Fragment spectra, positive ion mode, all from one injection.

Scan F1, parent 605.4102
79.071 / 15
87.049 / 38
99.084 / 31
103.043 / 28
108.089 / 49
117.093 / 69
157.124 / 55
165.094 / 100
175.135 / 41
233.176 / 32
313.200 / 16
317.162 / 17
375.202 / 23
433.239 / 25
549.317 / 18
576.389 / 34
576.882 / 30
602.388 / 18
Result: Fragments with one fitting formula: 157.124 C9H17O2+, 117.093 C6H13O2+. Formula: undetermined. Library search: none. Elutes at 468 s.

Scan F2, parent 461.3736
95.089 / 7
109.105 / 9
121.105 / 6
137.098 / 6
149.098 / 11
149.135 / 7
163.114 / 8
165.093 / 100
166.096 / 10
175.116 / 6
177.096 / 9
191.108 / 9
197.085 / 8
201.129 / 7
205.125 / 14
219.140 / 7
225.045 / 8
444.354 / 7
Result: Fragments with one fitting formula: 149.135 C11H17+, 137.098 C9H13O+. Candidate ion formulas, none certain: C28H49N2O3+ 0.15. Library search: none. Elutes at 490 s.

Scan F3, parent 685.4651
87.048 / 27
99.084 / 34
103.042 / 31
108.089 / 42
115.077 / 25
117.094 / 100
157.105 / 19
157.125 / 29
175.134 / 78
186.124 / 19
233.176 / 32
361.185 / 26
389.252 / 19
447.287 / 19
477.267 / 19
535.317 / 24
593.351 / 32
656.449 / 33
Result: Fragments with one fitting formula: 157.125 C9H17O2+, 115.077 C6H11O2+. Formula: undetermined. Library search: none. Elutes at 491 s.

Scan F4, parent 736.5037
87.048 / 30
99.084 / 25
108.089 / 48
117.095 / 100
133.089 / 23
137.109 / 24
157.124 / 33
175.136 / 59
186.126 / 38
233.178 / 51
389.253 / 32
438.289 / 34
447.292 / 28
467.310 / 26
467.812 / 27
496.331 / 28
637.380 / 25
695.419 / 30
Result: Fragments with one fitting formula: 157.124 C9H17O2+, 137.109 C8H13N2+. Formula: undetermined. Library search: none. Elutes at 501 s.

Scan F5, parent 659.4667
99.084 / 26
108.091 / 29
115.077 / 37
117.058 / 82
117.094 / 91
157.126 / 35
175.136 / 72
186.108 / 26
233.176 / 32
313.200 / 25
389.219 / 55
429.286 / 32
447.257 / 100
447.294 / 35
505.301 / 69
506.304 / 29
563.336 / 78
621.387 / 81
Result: Fragments with one fitting formula: 115.077 C6H11O2+. Formula: undetermined. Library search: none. Elutes at 511 s.

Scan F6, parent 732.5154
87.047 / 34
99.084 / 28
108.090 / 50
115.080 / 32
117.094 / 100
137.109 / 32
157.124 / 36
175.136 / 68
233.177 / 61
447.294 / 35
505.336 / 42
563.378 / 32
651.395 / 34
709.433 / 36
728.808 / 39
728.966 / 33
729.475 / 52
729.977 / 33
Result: Fragments with one fitting formula: 157.124 C9H17O2+, 137.109 C8H13N2+. Formula: undetermined. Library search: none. Elutes at 516 s.

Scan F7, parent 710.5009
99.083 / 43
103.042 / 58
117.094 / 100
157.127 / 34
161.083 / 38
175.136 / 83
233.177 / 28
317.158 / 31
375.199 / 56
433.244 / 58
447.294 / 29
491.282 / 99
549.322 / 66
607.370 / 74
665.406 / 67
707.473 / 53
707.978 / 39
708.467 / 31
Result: Fragments with one fitting formula: 99.083 C6H11O+. Formula: undetermined. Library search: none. Elutes at 516 s.

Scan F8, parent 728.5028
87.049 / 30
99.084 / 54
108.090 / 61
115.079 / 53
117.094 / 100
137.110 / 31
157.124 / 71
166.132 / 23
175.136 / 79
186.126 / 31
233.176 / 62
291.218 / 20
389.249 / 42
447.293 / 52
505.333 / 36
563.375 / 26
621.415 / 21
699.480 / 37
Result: Fragments with one fitting formula: 157.124 C9H17O2+, 137.110 C8H13N2+. Formula: undetermined. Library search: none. Elutes at 530 s.

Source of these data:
Source: Mus musculus
Instrument: impact
Preparation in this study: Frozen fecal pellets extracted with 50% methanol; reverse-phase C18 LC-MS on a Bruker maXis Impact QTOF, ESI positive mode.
Method: LC-MS C18 positive ESI, maXis Impact
Infection phase: post
Latitude and longitude as deposited: 32.84 N, 117.26 W
Health: healthy
Treatment: uninfected control
Time: day 14 post-infection
Extract: 50% methanol
Material: feces
Tags: Chagas, fecal, Trypanosoma cruzi
Repository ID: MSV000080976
